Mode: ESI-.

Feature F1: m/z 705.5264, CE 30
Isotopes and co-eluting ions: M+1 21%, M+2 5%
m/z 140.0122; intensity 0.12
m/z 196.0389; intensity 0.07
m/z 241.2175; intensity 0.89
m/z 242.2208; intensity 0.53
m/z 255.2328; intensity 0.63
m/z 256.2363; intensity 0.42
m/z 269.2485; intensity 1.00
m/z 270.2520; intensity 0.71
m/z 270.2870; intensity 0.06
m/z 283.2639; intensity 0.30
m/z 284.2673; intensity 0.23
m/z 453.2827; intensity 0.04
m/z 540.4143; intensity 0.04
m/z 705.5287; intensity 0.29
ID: Likely the lipid PE 33:0 (C38H76NO8P, [M-H]-). What was isolated is the M+1 isotope of that ion. RT = 14.5 min

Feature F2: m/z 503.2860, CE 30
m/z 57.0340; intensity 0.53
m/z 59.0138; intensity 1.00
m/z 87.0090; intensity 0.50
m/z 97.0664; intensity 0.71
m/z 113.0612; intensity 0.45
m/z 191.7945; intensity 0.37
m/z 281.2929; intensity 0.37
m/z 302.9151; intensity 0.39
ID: Best ion formula, uncertain: C25H43O10-. This ion alone may not settle the call. The spectrum may be mixed. RT = 14.6 min.
Annotated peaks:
57.0340 C3H5O-
59.0138 C2H3O2-
87.0090 C3H3O3-
97.0664 C6H9O-
113.0612 C6H9O2-

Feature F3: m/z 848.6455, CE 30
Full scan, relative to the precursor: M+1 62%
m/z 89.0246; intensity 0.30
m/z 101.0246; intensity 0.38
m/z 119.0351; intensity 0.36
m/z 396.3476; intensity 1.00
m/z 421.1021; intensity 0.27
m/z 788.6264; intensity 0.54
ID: Likely the lipid HexCer 39:0;O4 (C45H89NO10, [M+HCOO]-). RT = 14.6 min.
Annotated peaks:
89.0246 C3H5O3-
101.0246 C4H5O3-
119.0351 C4H7O4-
396.3476 C24H46NO3-
788.6264 C44H86NO10- (loss of C2H4O2)

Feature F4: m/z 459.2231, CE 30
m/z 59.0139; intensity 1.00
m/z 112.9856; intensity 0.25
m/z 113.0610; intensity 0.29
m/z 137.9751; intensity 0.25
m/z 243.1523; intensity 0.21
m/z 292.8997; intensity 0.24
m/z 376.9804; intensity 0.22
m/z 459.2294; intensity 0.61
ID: Not annotated. The spectrum may be mixed. RT = 14.5 min

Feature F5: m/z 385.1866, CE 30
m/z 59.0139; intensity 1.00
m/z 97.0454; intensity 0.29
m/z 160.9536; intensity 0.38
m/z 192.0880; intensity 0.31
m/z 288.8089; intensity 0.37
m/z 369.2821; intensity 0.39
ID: Best ion formula, uncertain: C19H29O8-. A better scan would help confirm this. Some main peaks are unassigned, so the spectrum may be mixed. The spectrum may be mixed. RT = 14.6 min

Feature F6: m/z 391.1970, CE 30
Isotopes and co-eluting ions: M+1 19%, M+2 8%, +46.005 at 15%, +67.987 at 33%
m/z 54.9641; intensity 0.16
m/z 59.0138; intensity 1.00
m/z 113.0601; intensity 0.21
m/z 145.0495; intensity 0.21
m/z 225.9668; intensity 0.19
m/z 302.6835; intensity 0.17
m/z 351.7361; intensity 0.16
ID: Best ion formula, uncertain: C18H31O9-. RT = 14.5 min.
Annotated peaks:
59.0138 C2H3O2-
113.0601 C6H9O2-

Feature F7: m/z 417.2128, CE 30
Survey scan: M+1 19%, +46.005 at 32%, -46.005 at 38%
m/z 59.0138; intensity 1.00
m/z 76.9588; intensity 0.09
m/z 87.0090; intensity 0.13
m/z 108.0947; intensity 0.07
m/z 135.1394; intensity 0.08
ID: Composition C20H33O9-; not identified further. A better scan would help confirm this. RT = 14.6 min.
Annotated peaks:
59.0138 C2H3O2-
87.0090 C3H3O3-

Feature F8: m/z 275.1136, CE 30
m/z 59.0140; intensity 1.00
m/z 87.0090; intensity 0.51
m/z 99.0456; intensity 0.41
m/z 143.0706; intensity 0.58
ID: Best ion formula, uncertain: C12H19O7-. A better scan would help confirm this. The spectrum may be mixed. RT = 14.6 min.
Annotated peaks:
59.0140 C2H3O2-
87.0090 C3H3O3-
99.0456 C5H7O2-
143.0706 C7H11O3-

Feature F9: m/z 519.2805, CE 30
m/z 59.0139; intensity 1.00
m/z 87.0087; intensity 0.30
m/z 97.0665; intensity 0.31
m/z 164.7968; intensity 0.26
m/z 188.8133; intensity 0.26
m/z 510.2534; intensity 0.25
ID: Best ion formula, uncertain: C25H43O11-. This ion alone may not settle the call. The spectrum may be mixed. RT = 14.5 min.
Annotated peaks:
59.0139 C2H3O2-
87.0087 C3H3O3-
97.0665 C6H9O-

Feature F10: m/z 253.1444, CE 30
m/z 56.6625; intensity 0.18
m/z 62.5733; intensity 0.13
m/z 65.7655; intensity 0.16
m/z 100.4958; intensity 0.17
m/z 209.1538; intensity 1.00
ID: C14H21O4-; most likely C14H22O4 as [M-H]-. No structure assigned. A better scan would help confirm this. The spectrum may be mixed. RT = 14.6 min.
Annotated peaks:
209.1538 C13H21O2- (loss of CO2)
Ranked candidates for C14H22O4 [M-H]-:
C=C1C(=O)OC(CCCCCCCC)C1C(=O)O 0.23
other 0.77

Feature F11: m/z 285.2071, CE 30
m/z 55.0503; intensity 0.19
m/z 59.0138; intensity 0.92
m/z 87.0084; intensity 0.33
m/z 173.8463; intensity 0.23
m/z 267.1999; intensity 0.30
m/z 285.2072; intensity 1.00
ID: C16H29O4-; most likely C16H30O4 as [M-H]-. No structure assigned. The spectrum may be mixed. RT = 14.6 min.
Annotated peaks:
59.0138 C2H3O2-
87.0084 C3H3O3-
285.2072 C16H29O4- (precursor)

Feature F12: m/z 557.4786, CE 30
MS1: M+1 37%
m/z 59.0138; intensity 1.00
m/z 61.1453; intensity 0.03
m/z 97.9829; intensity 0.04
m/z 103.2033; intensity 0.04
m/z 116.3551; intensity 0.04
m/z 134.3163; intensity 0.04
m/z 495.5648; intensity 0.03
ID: Best ion formula, uncertain: C33H65O6-. RT = 14.6 min.
Annotated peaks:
59.0138 C2H3O2-

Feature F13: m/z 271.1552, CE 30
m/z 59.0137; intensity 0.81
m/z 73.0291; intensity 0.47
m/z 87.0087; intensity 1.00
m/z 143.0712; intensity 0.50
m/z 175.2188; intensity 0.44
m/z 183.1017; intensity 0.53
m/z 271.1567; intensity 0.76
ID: Best ion formula, uncertain: C14H23O5-. The spectrum may be mixed. RT = 14.6 min.
Annotated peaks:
59.0137 C2H3O2-
73.0291 C3H5O2-
87.0087 C3H3O3-
143.0712 C7H11O3-
183.1017 C10H15O3- (loss of C4H8O2)
271.1567 C14H23O5- (precursor)

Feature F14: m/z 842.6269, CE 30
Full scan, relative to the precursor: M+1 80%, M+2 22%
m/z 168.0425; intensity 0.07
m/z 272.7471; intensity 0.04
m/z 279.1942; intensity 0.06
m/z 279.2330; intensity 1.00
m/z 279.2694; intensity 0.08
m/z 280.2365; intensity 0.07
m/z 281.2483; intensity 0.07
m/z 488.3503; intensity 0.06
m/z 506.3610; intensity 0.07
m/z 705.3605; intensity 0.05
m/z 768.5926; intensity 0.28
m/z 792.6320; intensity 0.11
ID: C47H89NO9P-; most likely C45H86NO7P as [M+CH3COO]-. No structure assigned. Class: Glycerophospholipids. RT = 14.6 min.
Annotated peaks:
168.0425 C4H11NO4P-
279.2330 C18H31O2-
279.2694 C19H35O-
281.2483 C18H33O2-
488.3503 C26H51NO5P-
506.3610 C26H53NO6P-
768.5926 C44H83NO7P- (loss of C3H6O2)

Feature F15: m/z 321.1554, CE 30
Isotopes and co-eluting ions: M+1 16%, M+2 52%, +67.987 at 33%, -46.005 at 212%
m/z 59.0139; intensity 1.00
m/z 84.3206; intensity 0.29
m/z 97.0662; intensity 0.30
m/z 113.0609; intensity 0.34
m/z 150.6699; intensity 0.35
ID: Best ion formula, uncertain: C14H25O8-. RT = 14.5 min.
Annotated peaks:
59.0139 C2H3O2-
97.0662 C6H9O-
113.0609 C6H9O2-

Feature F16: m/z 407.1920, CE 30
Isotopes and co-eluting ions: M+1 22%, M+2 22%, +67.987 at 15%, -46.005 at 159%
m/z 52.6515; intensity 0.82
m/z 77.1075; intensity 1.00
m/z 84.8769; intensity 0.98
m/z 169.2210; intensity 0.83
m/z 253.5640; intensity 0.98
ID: Best ion formula, uncertain: C18H31O10-. A better scan would help confirm this. Some main peaks are unassigned, so the spectrum may be mixed. RT = 14.6 min

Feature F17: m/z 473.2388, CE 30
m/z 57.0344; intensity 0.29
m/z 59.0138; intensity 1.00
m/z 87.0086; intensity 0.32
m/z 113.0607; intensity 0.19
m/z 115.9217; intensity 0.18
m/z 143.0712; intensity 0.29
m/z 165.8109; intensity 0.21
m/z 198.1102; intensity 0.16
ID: Best ion formula, uncertain: C23H37O10-. This ion alone may not settle the call. The spectrum may be mixed. RT = 14.5 min.
Annotated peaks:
57.0344 C3H5O-
59.0138 C2H3O2-
87.0086 C3H3O3-
113.0607 C6H9O2-
143.0712 C7H11O3-

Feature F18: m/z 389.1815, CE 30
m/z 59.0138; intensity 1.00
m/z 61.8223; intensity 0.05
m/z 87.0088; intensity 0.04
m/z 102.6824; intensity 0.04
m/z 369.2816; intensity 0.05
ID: Best ion formula, uncertain: C18H29O9-. The spectrum may be mixed. RT = 14.6 min.
Annotated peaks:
59.0138 C2H3O2-
87.0088 C3H3O3-

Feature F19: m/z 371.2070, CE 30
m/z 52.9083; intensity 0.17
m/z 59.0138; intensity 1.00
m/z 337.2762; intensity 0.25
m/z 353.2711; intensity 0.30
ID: Best ion formula, uncertain: C19H31O7-. The spectrum may be mixed. RT = 14.6 min.
Annotated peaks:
59.0138 C2H3O2-

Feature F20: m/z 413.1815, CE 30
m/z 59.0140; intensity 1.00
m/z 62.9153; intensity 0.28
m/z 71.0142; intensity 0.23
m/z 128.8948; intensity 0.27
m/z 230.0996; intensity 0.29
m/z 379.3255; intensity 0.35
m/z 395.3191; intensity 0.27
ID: Best ion formula, uncertain: C20H29O9-. A better scan would help confirm this. The spectrum may be mixed. RT = 14.6 min

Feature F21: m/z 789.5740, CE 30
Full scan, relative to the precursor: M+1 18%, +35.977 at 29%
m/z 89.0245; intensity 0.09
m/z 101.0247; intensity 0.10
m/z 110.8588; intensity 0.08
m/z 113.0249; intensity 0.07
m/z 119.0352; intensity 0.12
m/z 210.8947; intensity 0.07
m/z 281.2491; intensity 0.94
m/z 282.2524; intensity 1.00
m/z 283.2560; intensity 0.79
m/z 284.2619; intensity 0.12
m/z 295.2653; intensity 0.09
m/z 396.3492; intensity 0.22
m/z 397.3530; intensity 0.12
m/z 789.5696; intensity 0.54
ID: Unassigned. RT = 14.6 min

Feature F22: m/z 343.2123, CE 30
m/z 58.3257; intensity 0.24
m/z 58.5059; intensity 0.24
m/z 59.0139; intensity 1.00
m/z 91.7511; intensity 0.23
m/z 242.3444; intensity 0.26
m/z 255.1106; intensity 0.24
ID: Composition C18H31O6-; not identified further. A better scan would help confirm this. The spectrum may be mixed. RT = 14.6 min

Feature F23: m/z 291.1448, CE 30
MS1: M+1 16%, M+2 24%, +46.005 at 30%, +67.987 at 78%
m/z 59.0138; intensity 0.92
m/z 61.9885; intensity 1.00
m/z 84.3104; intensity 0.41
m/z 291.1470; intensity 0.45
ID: Composition C13H23O7-; not identified further. This ion alone may not settle the call. Some main peaks are unassigned, so the spectrum may be mixed. RT = 14.6 min

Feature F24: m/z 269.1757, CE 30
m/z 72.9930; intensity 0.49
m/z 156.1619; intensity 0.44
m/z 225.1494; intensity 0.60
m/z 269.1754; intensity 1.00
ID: C15H25O4-; most likely C15H26O4 as [M-H]-. No structure assigned. The spectrum may be mixed. RT = 14.5 min.
Annotated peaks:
72.9930 C2HO3-
225.1494 C13H21O3- (loss of C2H4O)
269.1754 C15H25O4- (precursor)

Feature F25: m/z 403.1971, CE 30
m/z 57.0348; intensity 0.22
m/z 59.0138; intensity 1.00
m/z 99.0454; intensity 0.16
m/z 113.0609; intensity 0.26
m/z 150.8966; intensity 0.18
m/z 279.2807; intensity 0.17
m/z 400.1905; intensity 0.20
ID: Best ion formula, uncertain: C19H31O9-. The spectrum may be mixed. RT = 14.6 min.
Annotated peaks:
57.0348 C3H5O-
59.0138 C2H3O2-
99.0454 C5H7O2-
113.0609 C6H9O2-

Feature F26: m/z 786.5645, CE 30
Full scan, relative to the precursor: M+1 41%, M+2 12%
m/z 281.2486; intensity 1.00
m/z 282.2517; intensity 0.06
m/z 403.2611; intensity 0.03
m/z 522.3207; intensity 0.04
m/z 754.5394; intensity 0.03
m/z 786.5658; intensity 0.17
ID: [M-H]- of C43H82NO9P; a weak lead is CCCCCCCCCCCC=CCCCCC(=O)OCC(COP(=O)(O)OCCNC(=O)CCCCCCCCCCC)OC(=O)CCCCCCC or something close to it. Class: Glycerophospholipids. RT = 14.5 min.
Annotated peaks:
281.2486 C18H33O2-
522.3207 C25H49NO8P-
786.5658 C43H81NO9P- (precursor)

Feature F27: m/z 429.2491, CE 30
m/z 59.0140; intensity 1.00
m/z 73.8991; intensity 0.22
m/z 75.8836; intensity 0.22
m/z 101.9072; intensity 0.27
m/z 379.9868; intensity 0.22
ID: Best ion formula, uncertain: C22H37O8-. The spectrum may be mixed. RT = 14.6 min.
Annotated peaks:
59.0140 C2H3O2-

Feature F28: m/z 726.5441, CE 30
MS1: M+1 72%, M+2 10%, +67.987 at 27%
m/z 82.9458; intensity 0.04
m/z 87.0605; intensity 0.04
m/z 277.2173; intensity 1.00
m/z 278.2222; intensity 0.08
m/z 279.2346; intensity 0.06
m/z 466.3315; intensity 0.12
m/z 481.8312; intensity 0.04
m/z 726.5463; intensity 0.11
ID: Likely the lipid PE O-36:3 (C41H78NO7P, [M-H]-). RT = 14.6 min.
Annotated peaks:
277.2173 C18H29O2-
466.3315 C23H49NO6P-
726.5463 C41H77NO7P- (precursor)

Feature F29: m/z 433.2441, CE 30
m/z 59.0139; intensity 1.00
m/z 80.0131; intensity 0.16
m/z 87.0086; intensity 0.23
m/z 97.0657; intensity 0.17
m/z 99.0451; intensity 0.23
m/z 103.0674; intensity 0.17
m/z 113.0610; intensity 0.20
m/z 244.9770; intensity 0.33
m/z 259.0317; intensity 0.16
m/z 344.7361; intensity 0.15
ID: Best ion formula, uncertain: C21H37O9-. The spectrum may be mixed. RT = 14.5 min.
Annotated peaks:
59.0139 C2H3O2-
87.0086 C3H3O3-
97.0657 C6H9O-
99.0451 C5H7O2-
113.0610 C6H9O2-

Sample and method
Organism: Caenorhabditis elegans
MS platform: Thermo Orbitrap ID-X Tribrid
Preparation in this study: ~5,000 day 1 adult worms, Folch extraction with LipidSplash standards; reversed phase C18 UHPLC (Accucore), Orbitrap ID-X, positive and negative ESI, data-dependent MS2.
Material: whole worms (day 1 adults)
Medium: NGM plates with OP50, 51 mM NaCl
Method: negative mode lipidomics, C18
Genotype: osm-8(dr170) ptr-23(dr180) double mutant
Time: day 1 adult
Study: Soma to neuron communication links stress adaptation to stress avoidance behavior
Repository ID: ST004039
